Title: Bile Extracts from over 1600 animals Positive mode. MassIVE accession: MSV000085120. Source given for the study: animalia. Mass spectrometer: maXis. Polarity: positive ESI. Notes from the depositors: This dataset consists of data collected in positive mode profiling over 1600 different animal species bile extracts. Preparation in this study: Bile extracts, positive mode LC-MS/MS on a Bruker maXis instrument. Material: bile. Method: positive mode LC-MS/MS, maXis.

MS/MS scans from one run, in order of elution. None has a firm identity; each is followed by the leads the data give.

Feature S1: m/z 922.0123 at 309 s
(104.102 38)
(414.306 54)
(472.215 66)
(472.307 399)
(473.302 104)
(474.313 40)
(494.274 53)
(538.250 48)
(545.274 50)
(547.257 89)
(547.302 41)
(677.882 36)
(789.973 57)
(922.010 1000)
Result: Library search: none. No confident formula. Mass differences fit C5H8O4 to 789.973.

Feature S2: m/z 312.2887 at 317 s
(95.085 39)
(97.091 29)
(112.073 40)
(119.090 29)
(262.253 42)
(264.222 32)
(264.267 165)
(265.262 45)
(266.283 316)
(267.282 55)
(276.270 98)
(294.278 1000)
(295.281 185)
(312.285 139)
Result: Ion formula C19H38NO2+; adduct and structure open. A better scan would help confirm this.
Peak formulas, by exact mass: 312.285: C19H38NO2+ (precursor); 294.278: C19H36NO+ (loss of H2O); 266.283: C18H36N+ (loss of CH2O2); 264.267: C18H34N+ (loss of CH4O2); 262.253: C18H32N+ (loss of CH6O2)

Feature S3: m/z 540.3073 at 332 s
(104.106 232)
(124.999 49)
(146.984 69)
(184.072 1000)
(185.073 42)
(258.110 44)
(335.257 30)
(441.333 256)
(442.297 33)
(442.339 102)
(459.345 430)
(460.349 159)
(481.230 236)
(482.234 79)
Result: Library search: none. No confident formula. Mass differences fit C3H9N to 481.230. Small ions: 104.106 C5H14NO+. Possible markers: 104.106 (choline).

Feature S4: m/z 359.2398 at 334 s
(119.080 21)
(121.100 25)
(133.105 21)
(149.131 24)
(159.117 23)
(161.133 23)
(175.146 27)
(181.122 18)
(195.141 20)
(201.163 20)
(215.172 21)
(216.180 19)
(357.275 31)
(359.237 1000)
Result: Best ion formula, uncertain: C17H36NaO6+. Another ion of the same compound would help confirm this.

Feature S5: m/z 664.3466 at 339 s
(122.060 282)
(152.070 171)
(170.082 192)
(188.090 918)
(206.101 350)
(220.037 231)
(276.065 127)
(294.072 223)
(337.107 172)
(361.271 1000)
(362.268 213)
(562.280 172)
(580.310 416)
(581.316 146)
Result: Ion C31H55NO12P+, likely [M+H]+ of C31H54NO12P; structure open.
Possible structures for C31H54NO12P [M+H]+ (probability): 16% CCCCCC=CCC=CCC=CCC=CCCCC(=O)OC(CO)COP(=O)(O)OCCNCC1(O)OCC(O)C(O)C1O (in silico); 5% CCCCCC=CCC=CCC=CCC=CCCCC(=O)OCC(O)COP(=O)(O)OCCNCC1(O)OCC(O)C(O)C1O (in silico); 79% not listed
Peak formulas, by exact mass: 362.268: C22H36NO3+; 361.271: C23H37O3+; 337.107: C20H17O5+; 294.072: C10H17NO7P+; 276.065: C17H10NO3+; 206.101: C8H16NO5+; 188.090: C8H14NO4+; 152.070: C8H10NO2+; 122.060: C7H8NO+

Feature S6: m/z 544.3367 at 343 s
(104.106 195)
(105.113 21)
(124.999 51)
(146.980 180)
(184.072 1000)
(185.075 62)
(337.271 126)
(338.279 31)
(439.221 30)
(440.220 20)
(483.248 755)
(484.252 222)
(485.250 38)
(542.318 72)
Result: Probably LPC 20:4, C28H50NO7P, as [M+H]+.
Peak formulas, by exact mass: 337.271: C21H37O3+; 184.072: C5H15NO4P+; 124.999: C2H6O4P+; 104.106: C5H14NO+

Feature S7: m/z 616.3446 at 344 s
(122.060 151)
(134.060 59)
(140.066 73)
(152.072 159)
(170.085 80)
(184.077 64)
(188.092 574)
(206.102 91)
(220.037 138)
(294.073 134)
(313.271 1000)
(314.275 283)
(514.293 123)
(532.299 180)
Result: Ion C27H55NO12P+, likely [M+H]+ of C27H54NO12P; structure open. Likely class: Glycerophospholipids.
Possible structures for C27H54NO12P [M+H]+ (probability): 41% CCCCCCCCCCCCCCCC(=O)OCC(O)COP(=O)(O)OCCNCC1(O)OCC(O)C(O)C1O; 13% CCCCCCCCCCCCCCCC(=O)OC(CO)COP(=O)(O)OCCNCC1(O)OCC(O)C(O)C1O; 46% not listed
Peak formulas, by exact mass: 532.299: C26H47NO8P+ (loss of CH8O4); 514.293: C26H45NO7P+ (loss of CH10O5); 313.271: C19H37O3+; 206.102: C8H16NO5+; 134.060: C8H8NO+; 122.060: C7H8NO+

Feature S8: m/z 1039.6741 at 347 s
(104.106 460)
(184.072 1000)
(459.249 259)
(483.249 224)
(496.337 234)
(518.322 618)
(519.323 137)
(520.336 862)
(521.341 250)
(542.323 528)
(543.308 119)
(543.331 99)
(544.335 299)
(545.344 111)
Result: Best ion formula, uncertain: C52H101N2O14P2+.
Peak formulas, by exact mass: 184.072: C5H15NO4P+; 104.106: C5H14NO+

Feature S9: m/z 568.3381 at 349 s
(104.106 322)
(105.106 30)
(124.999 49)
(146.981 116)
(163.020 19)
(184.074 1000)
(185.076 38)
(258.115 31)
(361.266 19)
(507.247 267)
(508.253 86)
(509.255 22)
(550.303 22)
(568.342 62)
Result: Probably LPC 22:6, C30H50NO7P, as [M+H]+.
Peak formulas, by exact mass: 568.342: C30H51NO7P+ (precursor); 184.074: C12H10NO+; 124.999: C2H6O4P+; 104.106: C5H14NO+

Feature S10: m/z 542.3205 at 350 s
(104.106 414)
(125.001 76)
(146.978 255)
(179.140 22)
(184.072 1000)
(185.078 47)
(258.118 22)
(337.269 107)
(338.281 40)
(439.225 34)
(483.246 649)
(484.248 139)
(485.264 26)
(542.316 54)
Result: Best ion formula, uncertain: C26H50NNaO7P+. Likely class: Glycerophospholipids.
Peak formulas, by exact mass: 542.316: C26H50NNaO7P+ (precursor); 483.246: C23H41NaO7P+ (loss of C3H9N); 337.269: C19H38NaO3+; 104.106: C5H14NO+

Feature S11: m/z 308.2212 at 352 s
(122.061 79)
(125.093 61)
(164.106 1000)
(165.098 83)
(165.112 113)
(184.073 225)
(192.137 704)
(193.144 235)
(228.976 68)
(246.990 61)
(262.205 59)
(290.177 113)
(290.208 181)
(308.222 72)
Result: Best ion formula, uncertain: C18H30NO3+. A better scan would help confirm this.
Peak formulas, by exact mass: 308.222: C18H30NO3+ (precursor); 290.208: C18H28NO2+ (loss of H2O); 193.144: C12H19NO+•; 192.137: C12H18NO+ (loss of C6H12O2); 164.106: C10H14NO+ (loss of C8H16O2)

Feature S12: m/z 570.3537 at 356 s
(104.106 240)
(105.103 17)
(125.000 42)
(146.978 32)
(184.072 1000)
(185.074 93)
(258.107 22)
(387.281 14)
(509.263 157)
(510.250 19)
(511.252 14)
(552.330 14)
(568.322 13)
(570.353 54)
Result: Probably LPC 22:5, C30H52NO7P, as [M+H]+.
Peak formulas, by exact mass: 570.353: C30H53NO7P+ (precursor); 184.072: C5H15NO4P+; 125.000: C2H6O4P+; 104.106: C5H14NO+

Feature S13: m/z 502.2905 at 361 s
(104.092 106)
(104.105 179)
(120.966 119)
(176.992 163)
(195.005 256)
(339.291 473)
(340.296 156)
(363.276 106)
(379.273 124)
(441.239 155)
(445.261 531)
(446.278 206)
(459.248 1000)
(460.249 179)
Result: Probably LPE 18:1, C23H46NO7P, as [M+Na]+.
Peak formulas, by exact mass: 459.248: C21H41NaO7P+ (loss of C2H5N); 176.992: C3H7NaO5P+; 104.105: C5H14NO+

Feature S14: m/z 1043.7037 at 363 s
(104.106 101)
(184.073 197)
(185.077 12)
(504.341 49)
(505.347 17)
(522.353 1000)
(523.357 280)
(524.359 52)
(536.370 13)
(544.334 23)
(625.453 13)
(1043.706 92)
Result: Ion formula C52H105N2O14P2+; adduct and structure open. Some main peaks are unassigned, so the spectrum may be mixed.

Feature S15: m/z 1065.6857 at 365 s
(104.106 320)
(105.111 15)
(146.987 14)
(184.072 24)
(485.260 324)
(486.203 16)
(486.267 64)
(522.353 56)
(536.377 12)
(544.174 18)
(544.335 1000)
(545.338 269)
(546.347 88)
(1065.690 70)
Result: Ion formula C52H104N2NaO14P2+; adduct and structure open. Some main peaks are unassigned, so the spectrum may be mixed.

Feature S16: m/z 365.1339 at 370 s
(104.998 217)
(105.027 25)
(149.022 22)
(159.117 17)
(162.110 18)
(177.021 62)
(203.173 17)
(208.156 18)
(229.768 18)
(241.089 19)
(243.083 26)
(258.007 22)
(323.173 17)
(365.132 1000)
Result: Best ion formula, uncertain: C20H22NaO5+. A better scan would help confirm this.

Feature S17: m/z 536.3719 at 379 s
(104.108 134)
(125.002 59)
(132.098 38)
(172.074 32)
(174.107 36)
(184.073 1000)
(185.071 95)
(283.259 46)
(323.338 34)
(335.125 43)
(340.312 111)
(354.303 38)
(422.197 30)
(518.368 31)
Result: Tentatively the lipid LPC 19:1 (C27H54NO7P, [M+H]+).
Peak formulas, by exact mass: 184.073: C5H15NO4P+

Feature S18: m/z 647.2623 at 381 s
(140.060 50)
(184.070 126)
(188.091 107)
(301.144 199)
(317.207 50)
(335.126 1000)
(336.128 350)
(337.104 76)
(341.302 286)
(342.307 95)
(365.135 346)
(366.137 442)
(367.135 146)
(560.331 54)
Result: Best ion formula, uncertain: C38H40NaO8+. A better scan would help confirm this.
Peak formulas, by exact mass: 317.207: C18H30NaO3+; 301.144: C18H21O4+

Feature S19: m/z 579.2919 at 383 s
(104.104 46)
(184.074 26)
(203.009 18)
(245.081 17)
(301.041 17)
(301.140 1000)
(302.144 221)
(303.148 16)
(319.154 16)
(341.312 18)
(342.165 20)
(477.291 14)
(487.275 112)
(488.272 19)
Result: Best ion formula, uncertain: C32H44NaO8+. A better scan would help confirm this.

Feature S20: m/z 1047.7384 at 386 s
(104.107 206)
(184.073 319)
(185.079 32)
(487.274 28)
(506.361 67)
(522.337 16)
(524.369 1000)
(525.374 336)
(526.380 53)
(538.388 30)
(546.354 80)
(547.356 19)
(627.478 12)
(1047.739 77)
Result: Ion formula C52H109N2O14P2+; adduct and structure open. Some main peaks are unassigned, so the spectrum may be mixed.

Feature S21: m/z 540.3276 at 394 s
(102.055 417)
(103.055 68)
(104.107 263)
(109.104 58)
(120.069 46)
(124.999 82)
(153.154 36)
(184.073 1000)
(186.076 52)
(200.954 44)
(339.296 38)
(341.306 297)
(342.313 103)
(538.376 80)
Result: Ion C25H51NO9P+, likely [M+H]+ of C25H50NO9P; structure open. Likely class: Glycerophospholipids.
Possible structures for C25H50NO9P [M+H]+ (probability): 10% CCCCCCCCCCCCCCCCCC(=O)OCC(O)COP(=O)(O)OCC(N)C(=O)OC; 4% CCCCCCCCCCCCCCCCCC(=O)OCC(O)COP(=O)(O)OCC(NC)C(=O)O; 4% CCCCCCCCCCCCCCCCCC(=O)OCC(O)COP(=O)(O)OC(C)C(N)C(=O)O; 82% not listed
Peak formulas, by exact mass: 342.313: C24H40N+ (loss of CH11O9P); 341.306: C24H39N+•; 184.073: C5H15NO4P+; 124.999: C2H6O4P+; 104.107: C5H14NO+; 103.055: C8H7+; 102.055: C4H8NO2+

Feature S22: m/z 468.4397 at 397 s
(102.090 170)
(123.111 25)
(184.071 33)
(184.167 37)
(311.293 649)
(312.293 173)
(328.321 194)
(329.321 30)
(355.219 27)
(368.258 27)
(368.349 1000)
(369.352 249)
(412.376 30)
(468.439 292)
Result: [M+H]+ of C29H57NO3; a weak lead is CCCCCCCCCCCCCCCCCC(=O)OCCN1C(C)(C)CC(O)CC1(C)C or something close to it.
Possible structures for C29H57NO3 [M+H]+ (probability): 62% CCCCCCCCCCCCCCCCCC(=O)OCCN1C(C)(C)CC(O)CC1(C)C; 38% not listed
Peak formulas, by exact mass: 468.439: C29H58NO3+ (precursor); 368.349: C23H46NO2+ (loss of C6H12O); 328.321: C20H42NO2+ (loss of C9H16O); 311.293: C20H39O2+ (loss of C9H19NO); 102.090: C5H12NO+

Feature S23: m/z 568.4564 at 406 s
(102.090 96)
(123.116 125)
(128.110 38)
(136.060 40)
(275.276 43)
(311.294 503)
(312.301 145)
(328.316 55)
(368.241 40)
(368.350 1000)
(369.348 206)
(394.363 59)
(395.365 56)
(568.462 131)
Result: Ion C33H62NO6+, likely [M+H]+ of C33H61NO6; structure open.
Possible structures for C33H61NO6 [M+H]+ (probability): 21% CCCCCCCCCCCCCCCCCC(=O)OCCN1C(C)(C)CC(OC(=O)CCC(=O)O)CC1(C)C (in silico); 79% not listed
Peak formulas, by exact mass: 394.363: C25H48NO2+ (loss of C8H14O4); 368.350: C23H46NO2+; 368.241: C20H34NO5+; 311.294: C20H39O2+; 136.060: C4H10NO4+; 123.116: C9H15+; 102.090: C5H12NO+

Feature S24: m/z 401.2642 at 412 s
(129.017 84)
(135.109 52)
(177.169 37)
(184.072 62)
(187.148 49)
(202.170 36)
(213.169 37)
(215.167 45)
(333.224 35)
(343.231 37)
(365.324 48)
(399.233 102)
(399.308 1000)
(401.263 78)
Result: Best ion formula, uncertain: C25H37O4+. A better scan would help confirm this. Some main peaks are unassigned, so the spectrum may be mixed.

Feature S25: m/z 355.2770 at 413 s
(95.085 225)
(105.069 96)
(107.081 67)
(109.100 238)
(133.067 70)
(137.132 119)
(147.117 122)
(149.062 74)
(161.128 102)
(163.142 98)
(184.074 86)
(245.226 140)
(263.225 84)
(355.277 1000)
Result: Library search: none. Tentative formulas, best first: C20H39N2OS+, score 0.11. Small ions: 147.117 C11H15+, 137.132 C10H17+, 109.100 C8H13+, 105.069 C8H9+, 95.085 C7H11+.

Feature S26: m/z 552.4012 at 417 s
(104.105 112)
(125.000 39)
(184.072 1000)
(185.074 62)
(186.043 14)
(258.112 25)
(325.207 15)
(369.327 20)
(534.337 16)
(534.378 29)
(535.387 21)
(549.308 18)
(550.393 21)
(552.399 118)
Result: Ion C28H59NO7P+, likely [M+H]+ of C28H58NO7P; structure open. Likely class: Glycerophospholipids.
Peak formulas, by exact mass: 184.072: C5H15NO4P+

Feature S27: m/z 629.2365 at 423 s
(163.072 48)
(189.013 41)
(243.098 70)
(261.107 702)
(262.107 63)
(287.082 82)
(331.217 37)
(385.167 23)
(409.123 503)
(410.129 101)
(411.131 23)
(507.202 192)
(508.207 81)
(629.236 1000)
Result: Ion C34H38NaO10+, likely [M+Na]+ of C34H38O10; structure open. A better scan would help confirm this.
Peak formulas, by exact mass: 629.236: C34H38NaO10+ (precursor); 507.202: C29H31O8+ (loss of C5H7NaO2); 409.123: C21H22NaO7+; 261.107: C13H18NaO4+; 243.098: C13H16NaO3+; 189.013: C8H6NaO4+; 163.072: C8H12NaO2+

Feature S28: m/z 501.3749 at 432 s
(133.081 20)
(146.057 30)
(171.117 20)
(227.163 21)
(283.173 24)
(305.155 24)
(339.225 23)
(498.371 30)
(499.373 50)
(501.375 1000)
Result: Best ion formula, uncertain: C26H54NaO7+.

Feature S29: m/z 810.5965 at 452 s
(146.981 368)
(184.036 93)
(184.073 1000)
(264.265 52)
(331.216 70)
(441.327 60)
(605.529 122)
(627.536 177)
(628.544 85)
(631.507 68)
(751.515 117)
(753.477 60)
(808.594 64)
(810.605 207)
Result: Probably PC 38:4, C46H84NO8P, as [M+H]+.
Peak formulas, by exact mass: 810.605: C46H85NO8P+ (precursor); 264.265: C18H34N+; 184.036: C4H11NO5P+
